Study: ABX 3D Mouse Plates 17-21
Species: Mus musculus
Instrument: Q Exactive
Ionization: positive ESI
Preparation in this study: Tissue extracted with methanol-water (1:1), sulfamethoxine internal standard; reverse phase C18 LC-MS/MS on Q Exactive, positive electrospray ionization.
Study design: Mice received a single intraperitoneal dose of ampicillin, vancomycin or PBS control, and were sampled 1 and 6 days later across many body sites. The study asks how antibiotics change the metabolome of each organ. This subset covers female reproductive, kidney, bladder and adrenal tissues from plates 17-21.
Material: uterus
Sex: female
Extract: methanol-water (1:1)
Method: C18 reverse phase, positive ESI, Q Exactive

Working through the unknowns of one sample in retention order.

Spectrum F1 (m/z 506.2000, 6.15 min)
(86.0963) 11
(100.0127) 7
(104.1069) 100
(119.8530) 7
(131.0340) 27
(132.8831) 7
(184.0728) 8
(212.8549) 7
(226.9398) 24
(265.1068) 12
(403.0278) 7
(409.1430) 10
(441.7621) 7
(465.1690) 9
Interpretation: Tentative composition C25H32NO10+. This ion alone may not settle the call. Confidence 0.73.
Peaks: 131.0340 = C5H7O4+; 265.1068 = C14H17O5+

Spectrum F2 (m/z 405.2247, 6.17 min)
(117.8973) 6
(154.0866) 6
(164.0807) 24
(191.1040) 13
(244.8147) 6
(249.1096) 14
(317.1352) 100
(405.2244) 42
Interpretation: Tentative composition C21H34NaO6+. Confidence 0.69.
Peaks: 191.1040 = C10H16NaO2+; 249.1096 = C12H18NaO4+; 317.1352 = C16H22NaO5+ (loss of C5H12O); 405.2244 = C21H34NaO6+ (precursor)

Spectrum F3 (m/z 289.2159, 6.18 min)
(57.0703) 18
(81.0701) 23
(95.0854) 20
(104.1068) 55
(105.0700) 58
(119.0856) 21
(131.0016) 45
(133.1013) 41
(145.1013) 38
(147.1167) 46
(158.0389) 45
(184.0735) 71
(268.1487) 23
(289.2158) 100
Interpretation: By mass alone: 147.1167 C11H15+, 145.1013 C11H13+, 133.1013 C10H13+, 119.0856 C9H11+, 105.0700 C8H9+, 95.0854 C7H11+, 81.0701 C6H9+, 57.0703 C4H9+.

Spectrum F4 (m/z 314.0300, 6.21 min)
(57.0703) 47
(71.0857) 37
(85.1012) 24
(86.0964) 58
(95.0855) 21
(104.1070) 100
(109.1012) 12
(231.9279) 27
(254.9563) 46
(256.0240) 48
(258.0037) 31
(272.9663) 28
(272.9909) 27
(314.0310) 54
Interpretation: Candidate ion formulas, none certain: C8H14ClN3O6P+ (77% of fragment height). Neutral losses: C3H9N to 254.9563. By mass alone: 109.1012 C8H13+, 104.1070 C5H14NO+, 95.0855 C7H11+, 86.0964 C5H12N+, 85.1012 C6H13+, 71.0857 C5H11+, 57.0703 C4H9+. Commonly read as 104.1070 (choline), though other structures fit.

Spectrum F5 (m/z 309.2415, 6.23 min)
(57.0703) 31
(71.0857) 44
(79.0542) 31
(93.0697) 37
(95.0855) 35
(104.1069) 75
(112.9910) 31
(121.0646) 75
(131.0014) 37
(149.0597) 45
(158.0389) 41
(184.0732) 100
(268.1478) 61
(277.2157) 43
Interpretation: Neutral losses: CH4O to 277.2157. By mass alone: 121.0646 C8H9O+, 104.1069 C5H14NO+, 95.0855 C7H11+, 93.0697 C7H9+, 79.0542 C6H7+, 71.0857 C5H11+, 57.0703 C4H9+. Commonly read as 104.1069 (choline), though other structures fit.

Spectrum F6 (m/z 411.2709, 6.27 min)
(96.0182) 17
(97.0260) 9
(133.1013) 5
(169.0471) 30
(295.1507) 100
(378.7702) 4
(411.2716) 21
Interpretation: Candidate ion formulas, none certain: C21H40NaO6+ (82% of fragment height).

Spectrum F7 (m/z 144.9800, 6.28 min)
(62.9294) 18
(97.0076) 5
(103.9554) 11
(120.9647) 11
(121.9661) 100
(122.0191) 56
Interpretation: Reads as inorganic or metal-containing ion. Confidence 0.80.

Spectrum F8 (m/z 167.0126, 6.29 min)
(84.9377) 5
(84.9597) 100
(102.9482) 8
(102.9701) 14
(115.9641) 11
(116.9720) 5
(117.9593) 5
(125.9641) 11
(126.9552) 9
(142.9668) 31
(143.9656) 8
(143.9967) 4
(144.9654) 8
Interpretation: Reads as inorganic or metal-containing ion. Confidence 0.80.

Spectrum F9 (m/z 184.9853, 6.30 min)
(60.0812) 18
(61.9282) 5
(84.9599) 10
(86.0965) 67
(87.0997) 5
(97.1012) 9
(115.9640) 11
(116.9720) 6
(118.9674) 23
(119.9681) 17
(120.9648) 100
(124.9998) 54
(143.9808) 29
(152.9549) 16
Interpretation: Reads as inorganic or metal-containing ion. Confidence 0.80.

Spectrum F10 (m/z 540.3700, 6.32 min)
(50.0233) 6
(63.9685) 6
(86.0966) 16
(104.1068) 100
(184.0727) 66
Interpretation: Candidate ion formulas, none certain: C30H54NO5S+ (91% of fragment height). By mass alone: 104.1068 C5H14NO+, 86.0966 C5H12N+. Commonly read as 104.1068 (choline), though other structures fit.

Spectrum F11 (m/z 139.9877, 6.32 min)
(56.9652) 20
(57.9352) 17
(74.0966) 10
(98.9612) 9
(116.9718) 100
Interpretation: Reads as inorganic or metal-containing ion. Confidence 0.80.

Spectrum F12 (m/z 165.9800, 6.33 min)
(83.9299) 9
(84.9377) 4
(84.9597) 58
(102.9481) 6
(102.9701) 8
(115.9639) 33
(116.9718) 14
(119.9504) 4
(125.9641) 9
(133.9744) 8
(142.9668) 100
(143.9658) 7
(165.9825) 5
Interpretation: Reads as inorganic or metal-containing ion. Confidence 0.80.

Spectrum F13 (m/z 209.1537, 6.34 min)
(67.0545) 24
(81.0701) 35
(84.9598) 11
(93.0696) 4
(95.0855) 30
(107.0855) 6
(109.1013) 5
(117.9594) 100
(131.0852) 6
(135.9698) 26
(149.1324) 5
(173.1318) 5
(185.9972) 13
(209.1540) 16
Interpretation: Tentative composition C13H21O2+. Much of the strong signal is not assigned to this ion.

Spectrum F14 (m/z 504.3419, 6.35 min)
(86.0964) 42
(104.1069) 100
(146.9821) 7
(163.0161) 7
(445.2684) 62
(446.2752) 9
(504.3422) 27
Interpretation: Tentatively the lipid LPC O-16:0 (C24H52NO6P, [M+Na]+). Confidence 0.64.
Peaks: 86.0964 = C5H12N+; 104.1069 = C5H14NO+; 146.9821 = C2H5NaO4P+; 445.2684 = C21H43NaO6P+ (loss of C3H9N); 504.3422 = C24H52NNaO6P+ (precursor)

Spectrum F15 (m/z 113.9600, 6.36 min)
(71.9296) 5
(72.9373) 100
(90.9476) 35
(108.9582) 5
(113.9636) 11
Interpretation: Reads as inorganic or metal-containing ion. Confidence 0.80.

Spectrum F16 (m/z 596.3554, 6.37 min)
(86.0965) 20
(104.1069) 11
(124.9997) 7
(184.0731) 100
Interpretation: Likely the lipid PC 20:1;O2 (C28H54NO10P, [M+H]+). Confidence 0.81.
Peaks: 86.0965 = C5H12N+; 104.1069 = C5H14NO+; 124.9997 = C2H6O4P+; 184.0731 = C5H15NO4P+

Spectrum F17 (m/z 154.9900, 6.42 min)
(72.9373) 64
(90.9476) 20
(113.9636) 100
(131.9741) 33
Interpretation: Reads as inorganic or metal-containing ion. Confidence 0.80.

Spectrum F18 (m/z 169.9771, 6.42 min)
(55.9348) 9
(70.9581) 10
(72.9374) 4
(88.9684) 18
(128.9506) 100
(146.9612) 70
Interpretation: Reads as inorganic or metal-containing ion. Confidence 0.80.

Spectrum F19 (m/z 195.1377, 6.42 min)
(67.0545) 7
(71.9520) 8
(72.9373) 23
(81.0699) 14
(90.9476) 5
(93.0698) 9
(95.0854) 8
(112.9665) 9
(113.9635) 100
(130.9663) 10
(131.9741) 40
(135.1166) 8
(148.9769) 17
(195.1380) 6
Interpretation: C12H19O2+; most likely C12H18O2 as [M+H]+. No structure assigned. Much of the strong signal is not assigned to this ion.

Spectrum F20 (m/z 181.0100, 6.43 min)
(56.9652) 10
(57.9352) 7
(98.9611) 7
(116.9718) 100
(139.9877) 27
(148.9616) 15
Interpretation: Reads as inorganic or metal-containing ion. Confidence 0.80.

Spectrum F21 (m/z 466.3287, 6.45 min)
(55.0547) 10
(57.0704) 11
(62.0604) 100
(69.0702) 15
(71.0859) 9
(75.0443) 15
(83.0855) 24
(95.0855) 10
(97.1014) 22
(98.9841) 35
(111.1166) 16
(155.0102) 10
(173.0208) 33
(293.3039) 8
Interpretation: C23H49NO6P+; most likely C23H48NO6P as [M+H]+. No structure assigned. Confidence 0.99.
Peaks: 55.0547 = C4H7+; 57.0704 = C4H9+; 62.0604 = C2H8NO+; 69.0702 = C5H9+; 71.0859 = C5H11+; 75.0443 = C3H7O2+; 83.0855 = C6H11+; 95.0855 = C7H11+; 97.1014 = C7H13+; 98.9841 = H4O4P+; 111.1166 = C8H15+; 155.0102 = C3H8O5P+; 173.0208 = C3H10O6P+

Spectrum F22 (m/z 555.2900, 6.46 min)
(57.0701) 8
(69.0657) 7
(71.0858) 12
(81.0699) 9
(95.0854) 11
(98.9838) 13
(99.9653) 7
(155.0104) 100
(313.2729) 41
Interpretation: Tentatively the lipid LPI 16:0 (C25H49O12P, [M+H-H2O]+). Confidence 0.64.
Peaks: 57.0701 = C4H9+; 71.0858 = C5H11+; 81.0699 = C6H9+; 95.0854 = C7H11+; 98.9838 = H4O4P+; 155.0104 = C3H8O5P+; 313.2729 = C19H37O3+

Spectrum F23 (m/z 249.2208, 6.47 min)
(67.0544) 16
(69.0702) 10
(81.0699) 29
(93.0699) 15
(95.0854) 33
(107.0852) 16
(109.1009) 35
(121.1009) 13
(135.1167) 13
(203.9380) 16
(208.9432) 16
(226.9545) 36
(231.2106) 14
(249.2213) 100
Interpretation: The ion is C17H29O+. Confidence 0.97.
Chance of each structure for C17H28O [M+H]+: CC1=CCC(C2=CCC(C(C)(C)O)CC2)C1(C)C, p=7%; CC1=CCC(C2=CCCC(C(C)(C)O)C2)C1(C)C, p=6%; 2-hept-6-enyl-3-[(2E,5E)-octa-2,5-dienyl]oxirane, C=CCCCCCC1OC1CC=CCC=CCC, p=4%; none of these, p=83%
Peaks: 67.0544 = C5H7+; 69.0702 = C5H9+; 81.0699 = C6H9+; 93.0699 = C7H9+; 95.0854 = C7H11+; 107.0852 = C8H11+; 109.1009 = C8H13+; 121.1009 = C9H13+; 135.1167 = C10H15+; 231.2106 = C17H27+ (loss of H2O); 249.2213 = C17H29O+ (precursor)

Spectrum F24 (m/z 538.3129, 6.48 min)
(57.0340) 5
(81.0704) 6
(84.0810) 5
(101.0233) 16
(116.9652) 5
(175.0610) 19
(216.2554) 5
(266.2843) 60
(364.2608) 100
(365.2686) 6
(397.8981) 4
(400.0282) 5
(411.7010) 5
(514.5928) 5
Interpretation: Tentatively the lipid PE O-20:2;O2 (C25H48NO9P, [M+H]+). Confidence 0.74.
Peaks: 57.0340 = C3H5O+; 81.0704 = C6H9+; 84.0810 = C5H10N+; 101.0233 = C4H5O3+; 175.0610 = C7H11O5+; 266.2843 = C18H36N+; 364.2608 = C18H39NO4P+; 365.2686 = C22H37O4+

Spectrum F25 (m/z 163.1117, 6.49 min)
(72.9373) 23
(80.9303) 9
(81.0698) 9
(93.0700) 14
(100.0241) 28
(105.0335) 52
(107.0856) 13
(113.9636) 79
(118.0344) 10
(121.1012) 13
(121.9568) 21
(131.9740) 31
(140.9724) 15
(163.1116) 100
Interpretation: Tentative composition C11H15O+.

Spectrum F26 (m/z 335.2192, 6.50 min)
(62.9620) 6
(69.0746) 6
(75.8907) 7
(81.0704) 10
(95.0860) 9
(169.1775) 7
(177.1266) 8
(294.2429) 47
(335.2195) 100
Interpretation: Tentative composition C18H32NaO4+. This ion alone may not settle the call.

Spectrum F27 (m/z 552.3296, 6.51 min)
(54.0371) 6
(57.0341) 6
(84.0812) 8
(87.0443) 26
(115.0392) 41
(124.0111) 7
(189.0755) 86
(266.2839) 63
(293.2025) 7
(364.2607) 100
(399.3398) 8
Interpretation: Tentative composition C26H51NO9P+. Confidence 0.58.
Peaks: 57.0341 = C3H5O+; 84.0812 = C5H10N+; 87.0443 = C4H7O2+; 115.0392 = C5H7O3+; 189.0755 = C8H13O5+; 266.2839 = C18H36N+; 364.2607 = C18H39NO4P+

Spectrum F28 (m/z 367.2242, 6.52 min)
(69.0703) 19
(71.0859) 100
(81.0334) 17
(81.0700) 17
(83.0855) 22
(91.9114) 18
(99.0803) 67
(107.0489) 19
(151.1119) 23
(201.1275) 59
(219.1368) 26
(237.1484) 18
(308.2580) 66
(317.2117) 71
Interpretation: Tentative composition C22H32NaO3+. A better scan would help confirm this. Confidence 0.75.
Peaks: 69.0703 = C5H9+; 71.0859 = C5H11+; 81.0334 = C5H5O+; 81.0700 = C6H9+; 83.0855 = C6H11+; 99.0803 = C6H11O+; 107.0489 = C7H7O+; 151.1119 = C10H15O+; 201.1275 = C14H17O+; 237.1484 = C14H21O3+; 317.2117 = C20H29O3+ (loss of C2H3Na)

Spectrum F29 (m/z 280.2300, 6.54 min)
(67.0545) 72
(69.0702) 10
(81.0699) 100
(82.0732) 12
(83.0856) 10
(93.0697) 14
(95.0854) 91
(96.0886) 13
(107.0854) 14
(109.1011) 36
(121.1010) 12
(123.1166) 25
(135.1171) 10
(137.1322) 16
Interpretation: By mass alone: 69.0702 C5H9+, 67.0545 C5H7+.
